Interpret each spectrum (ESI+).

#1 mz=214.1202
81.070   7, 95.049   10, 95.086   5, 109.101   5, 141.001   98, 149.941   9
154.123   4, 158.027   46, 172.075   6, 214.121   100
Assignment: Best ion formula, uncertain: C12H17NNaO+. This ion alone may not settle the call. Observed at 7.8 min.

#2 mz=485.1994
83.086   2, 89.060   6 "C4H9O2+", 97.101   4 "C7H13+", 98.104   1, 99.044   2, 101.071   2
107.086   2, 125.096   5 "C8H13O+", 126.099   2, 127.037   1, 129.066   4, 133.086   2
155.081   2, 185.082   2, 195.064   12 "C8H12NaO4+", 197.133   2, 209.079   10 "C9H14NaO4+", 213.073   5 "C8H14NaO5+"
215.128   2, 216.132   2, 225.127   2, 227.090   9 "C9H16NaO5+", 229.144   60 "C12H21O4+", 230.147   64
260.159   1, 281.099   17 "C12H18NaO6+", 295.116   20 "C13H20NaO6+ (loss of C8H14O5)", 299.110   3 "C12H20NaO7+ (loss of C9H14O4)", 313.125   21 "C13H22NaO7+ (loss of C8H12O4)", 341.280   4
381.153   18 "C17H26NaO8+ (loss of C4H8O3)", 399.163   8 "C17H28NaO9+ (loss of C4H6O2)", 485.200   100 "precursor"
Assignment: Ion C21H34NaO11+, likely [M+Na]+ of C21H34O11; structure open. Class: Carboxylic acids and derivatives. Confidence 0.99. Observed at 7.8 min.

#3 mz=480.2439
83.049   93 "C5H7O+", 87.044   100 "C4H7O2+", 89.060   31 "C4H9O2+", 93.070   7 "C7H9+", 99.044   55 "C5H7O2+", 100.048   6
101.060   42 "C5H9O2+", 105.055   6 "C4H9O3+", 112.112   6, 119.086   6 "C9H11+", 131.071   8 "C6H11O3+", 133.086   7 "C6H13O3+"
142.087   9, 155.071   96 "C8H11O3+", 157.101   6 "C12H13+", 159.081   7 "C11H11O+", 161.096   7 "C11H13O+", 169.086   44 "C9H13O3+"
173.081   40 "C8H13O4+", 175.076   6 "C11H11O2+", 187.097   10 "C9H15O4+", 191.091   10 "C8H15O5+", 192.139   39 "C12H18NO+", 259.118   17 "C12H19O6+"
273.139   6, 277.129   10 "C12H21O7+", 293.117   6, 307.169   6, 311.165   6, 353.175   6
367.154   7, 431.168   7, 445.179   16, 447.348   17, 463.195   20, 480.241   42 "precursor"
Assignment: The ion is C21H38NO11+. This scan alone may not settle the call. Confidence 0.95. Observed at 7.8 min.

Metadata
Source given for the study: environmental samples
Instrument: Q Exactive
Setting: coral reef, Moorea
Extract: solid-phase extraction (PPL)
Material: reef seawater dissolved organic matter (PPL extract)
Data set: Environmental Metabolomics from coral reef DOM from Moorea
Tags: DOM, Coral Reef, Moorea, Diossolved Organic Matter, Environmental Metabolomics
